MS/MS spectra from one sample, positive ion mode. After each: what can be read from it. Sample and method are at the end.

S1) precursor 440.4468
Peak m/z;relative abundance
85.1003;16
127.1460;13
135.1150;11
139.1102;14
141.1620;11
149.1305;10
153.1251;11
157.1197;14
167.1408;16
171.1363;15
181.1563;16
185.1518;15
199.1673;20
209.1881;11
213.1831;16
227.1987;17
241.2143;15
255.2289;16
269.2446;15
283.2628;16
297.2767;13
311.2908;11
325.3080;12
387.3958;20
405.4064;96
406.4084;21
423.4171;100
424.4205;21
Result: Ion formula probably C28H58NO2+. This scan alone may not settle the call. Retention time: 1153 s.

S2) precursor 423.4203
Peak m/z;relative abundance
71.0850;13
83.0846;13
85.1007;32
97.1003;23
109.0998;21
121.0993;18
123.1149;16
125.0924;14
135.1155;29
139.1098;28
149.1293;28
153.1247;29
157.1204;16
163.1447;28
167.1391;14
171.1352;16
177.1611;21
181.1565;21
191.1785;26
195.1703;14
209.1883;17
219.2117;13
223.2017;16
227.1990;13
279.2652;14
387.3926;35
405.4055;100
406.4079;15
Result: Ion formula probably C28H55O2+. Retention time: 1154 s.

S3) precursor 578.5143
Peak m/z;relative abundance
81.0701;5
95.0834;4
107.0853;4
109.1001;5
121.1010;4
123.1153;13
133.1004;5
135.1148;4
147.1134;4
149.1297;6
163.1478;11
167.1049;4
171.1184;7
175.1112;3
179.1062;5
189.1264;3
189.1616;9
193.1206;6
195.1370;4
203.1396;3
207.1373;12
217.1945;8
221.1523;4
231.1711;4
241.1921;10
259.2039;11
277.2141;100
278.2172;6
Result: Ion C36H68NO4+, likely [M+NH4]+ of C36H64O4; structure open. Retention time: 1154 s.

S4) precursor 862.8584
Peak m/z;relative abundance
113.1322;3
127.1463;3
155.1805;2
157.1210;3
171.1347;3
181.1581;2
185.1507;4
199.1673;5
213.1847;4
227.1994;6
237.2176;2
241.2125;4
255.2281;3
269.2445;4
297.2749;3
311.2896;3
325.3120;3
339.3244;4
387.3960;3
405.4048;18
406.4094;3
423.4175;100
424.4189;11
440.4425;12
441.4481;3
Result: A weak lead: FA 28:1, C28H54O2, [2M+NH4]+. Another ion of the same compound would help confirm this. Retention time: 1155 s.
Peak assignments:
227.1994 C14H27O2+
339.3244 C22H43O2+
423.4175 C28H55O2+

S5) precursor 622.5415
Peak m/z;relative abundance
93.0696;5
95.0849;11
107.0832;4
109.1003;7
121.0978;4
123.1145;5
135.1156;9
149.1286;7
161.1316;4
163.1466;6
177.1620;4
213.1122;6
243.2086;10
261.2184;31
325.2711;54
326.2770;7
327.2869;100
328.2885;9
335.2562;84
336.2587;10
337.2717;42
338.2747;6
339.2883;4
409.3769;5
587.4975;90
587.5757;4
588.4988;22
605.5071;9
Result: The ion is C38H72NO5+. This scan alone may not settle the call. Retention time: 1157 s.

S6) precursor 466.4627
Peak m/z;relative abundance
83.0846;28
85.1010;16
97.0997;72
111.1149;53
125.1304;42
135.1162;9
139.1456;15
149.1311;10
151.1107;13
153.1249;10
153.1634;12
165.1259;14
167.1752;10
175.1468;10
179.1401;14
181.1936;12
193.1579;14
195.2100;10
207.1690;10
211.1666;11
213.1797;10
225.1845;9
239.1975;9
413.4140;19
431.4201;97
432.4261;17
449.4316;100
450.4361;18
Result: Ion formula probably C30H60NO2+. Retention time: 1157 s.

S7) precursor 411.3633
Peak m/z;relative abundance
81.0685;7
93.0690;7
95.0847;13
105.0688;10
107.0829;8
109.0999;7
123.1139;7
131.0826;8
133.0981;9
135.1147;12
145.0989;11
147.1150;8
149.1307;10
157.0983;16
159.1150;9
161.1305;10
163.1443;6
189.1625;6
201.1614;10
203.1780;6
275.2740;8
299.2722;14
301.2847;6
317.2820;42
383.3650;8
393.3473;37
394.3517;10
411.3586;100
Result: Low-mass fragments fit 95.0847 C7H11+, 93.0690 C7H9+. Retention time: 1158 s.

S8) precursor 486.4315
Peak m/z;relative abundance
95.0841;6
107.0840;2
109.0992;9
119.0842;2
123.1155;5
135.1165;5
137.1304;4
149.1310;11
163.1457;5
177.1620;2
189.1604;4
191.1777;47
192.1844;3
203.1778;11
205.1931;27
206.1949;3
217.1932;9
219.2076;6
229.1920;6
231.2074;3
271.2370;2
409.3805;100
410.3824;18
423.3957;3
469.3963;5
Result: Ion formula probably C32H56NO2+. Another ion of the same compound would help confirm this. Retention time: 1158 s.

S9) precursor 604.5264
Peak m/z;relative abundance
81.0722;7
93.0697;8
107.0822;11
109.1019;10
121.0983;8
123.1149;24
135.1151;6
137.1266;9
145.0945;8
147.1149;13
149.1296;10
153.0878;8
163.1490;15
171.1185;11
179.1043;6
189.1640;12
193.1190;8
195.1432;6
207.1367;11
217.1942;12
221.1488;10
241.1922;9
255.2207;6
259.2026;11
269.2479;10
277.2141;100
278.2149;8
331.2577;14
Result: Low-mass fragments fit 93.0697 C7H9+. Retention time: 1159 s.

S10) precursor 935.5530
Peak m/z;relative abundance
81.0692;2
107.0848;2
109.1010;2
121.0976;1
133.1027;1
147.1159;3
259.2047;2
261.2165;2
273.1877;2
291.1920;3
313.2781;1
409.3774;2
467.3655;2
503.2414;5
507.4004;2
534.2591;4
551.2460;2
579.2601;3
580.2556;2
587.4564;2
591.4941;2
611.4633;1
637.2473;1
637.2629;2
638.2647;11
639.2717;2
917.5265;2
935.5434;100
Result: Low-mass fragments fit 147.1159 C11H15+, 109.1010 C8H13+, 107.0848 C8H11+, 81.0692 C6H9+. Retention time: 1161 s.

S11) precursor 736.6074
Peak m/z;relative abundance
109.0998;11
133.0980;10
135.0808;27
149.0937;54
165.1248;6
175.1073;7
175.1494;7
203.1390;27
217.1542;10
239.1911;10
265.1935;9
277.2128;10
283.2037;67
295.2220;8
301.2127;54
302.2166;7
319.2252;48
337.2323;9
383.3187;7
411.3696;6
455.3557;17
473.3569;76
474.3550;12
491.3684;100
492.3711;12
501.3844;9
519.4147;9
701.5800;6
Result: Low-mass fragments fit 135.0808 C9H11O+. Retention time: 1161 s.

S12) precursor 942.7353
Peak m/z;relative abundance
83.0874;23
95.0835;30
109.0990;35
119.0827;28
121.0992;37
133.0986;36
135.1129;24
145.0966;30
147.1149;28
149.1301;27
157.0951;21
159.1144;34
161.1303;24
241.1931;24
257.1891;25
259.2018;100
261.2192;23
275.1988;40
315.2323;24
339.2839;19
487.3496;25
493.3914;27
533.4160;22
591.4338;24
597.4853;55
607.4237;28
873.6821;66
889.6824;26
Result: Low-mass fragments fit 145.0966 C6H13N2O2+, 135.1129 C5H15N2O2+. Retention time: 1165 s.

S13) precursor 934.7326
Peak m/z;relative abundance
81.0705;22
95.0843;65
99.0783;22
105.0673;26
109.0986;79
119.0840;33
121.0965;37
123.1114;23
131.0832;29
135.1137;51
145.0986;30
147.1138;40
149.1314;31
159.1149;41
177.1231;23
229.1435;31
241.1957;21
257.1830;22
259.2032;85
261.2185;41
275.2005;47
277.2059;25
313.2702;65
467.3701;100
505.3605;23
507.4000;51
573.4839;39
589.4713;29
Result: Low-mass fragments fit 149.1314 C11H17+. Retention time: 1168 s.

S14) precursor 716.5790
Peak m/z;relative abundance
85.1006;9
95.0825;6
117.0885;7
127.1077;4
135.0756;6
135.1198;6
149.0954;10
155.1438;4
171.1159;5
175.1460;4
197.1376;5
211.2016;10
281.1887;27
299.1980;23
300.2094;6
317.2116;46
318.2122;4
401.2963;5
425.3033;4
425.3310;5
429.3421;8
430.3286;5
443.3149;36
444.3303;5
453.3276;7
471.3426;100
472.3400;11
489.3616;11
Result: Low-mass fragments fit 171.1159 C13H15+, 85.1006 C6H13+. Retention time: 1168 s.

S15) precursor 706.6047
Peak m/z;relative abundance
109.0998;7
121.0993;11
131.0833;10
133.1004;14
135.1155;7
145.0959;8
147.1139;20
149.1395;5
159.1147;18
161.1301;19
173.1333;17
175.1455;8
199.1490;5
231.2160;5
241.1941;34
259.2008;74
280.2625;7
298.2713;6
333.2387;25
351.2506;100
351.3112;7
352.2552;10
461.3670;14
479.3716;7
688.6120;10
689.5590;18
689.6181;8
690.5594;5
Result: Low-mass fragments fit 149.1395 C5H17N4O+. Retention time: 1170 s.

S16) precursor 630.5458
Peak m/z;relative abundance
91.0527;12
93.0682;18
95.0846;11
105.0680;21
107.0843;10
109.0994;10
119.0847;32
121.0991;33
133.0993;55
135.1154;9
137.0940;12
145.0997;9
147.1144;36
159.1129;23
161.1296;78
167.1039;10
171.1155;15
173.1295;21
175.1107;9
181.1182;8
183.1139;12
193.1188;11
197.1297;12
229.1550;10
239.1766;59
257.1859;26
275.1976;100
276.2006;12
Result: Low-mass fragments fit 119.0847 C9H11+, 95.0846 C7H11+. Retention time: 1175 s.

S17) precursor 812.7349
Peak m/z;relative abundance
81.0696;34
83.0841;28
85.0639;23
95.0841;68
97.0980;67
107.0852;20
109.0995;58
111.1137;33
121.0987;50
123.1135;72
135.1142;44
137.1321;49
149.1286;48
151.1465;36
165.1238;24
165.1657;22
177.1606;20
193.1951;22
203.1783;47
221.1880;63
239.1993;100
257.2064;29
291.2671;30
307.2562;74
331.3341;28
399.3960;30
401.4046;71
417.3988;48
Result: Low-mass fragments fit 137.1321 C10H17+, 107.0852 C8H11+, 81.0696 C6H9+. Retention time: 1175 s.

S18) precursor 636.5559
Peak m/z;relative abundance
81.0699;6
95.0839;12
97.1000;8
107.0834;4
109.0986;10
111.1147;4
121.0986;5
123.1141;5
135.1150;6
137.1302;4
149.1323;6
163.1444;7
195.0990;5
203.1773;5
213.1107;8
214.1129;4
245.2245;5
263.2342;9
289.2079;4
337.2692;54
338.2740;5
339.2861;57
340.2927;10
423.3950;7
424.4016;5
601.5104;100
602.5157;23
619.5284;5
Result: The ion is C39H74NO5+. This scan alone may not settle the call. Retention time: 1177 s.

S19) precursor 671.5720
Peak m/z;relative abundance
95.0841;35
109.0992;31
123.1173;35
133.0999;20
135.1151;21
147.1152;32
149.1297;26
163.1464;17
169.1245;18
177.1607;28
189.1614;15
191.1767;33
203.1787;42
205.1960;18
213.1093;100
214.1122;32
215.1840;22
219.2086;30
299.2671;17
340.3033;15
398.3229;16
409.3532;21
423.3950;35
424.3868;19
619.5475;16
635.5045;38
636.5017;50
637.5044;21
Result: Ion formula probably C42H75N2O4+. Retention time: 1177 s.

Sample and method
Organism: Euphorbia segetalis
Instrument: Maxis II q-TOF
Preparation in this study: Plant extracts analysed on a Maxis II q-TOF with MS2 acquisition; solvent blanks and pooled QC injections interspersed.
Data set: Various plant parts
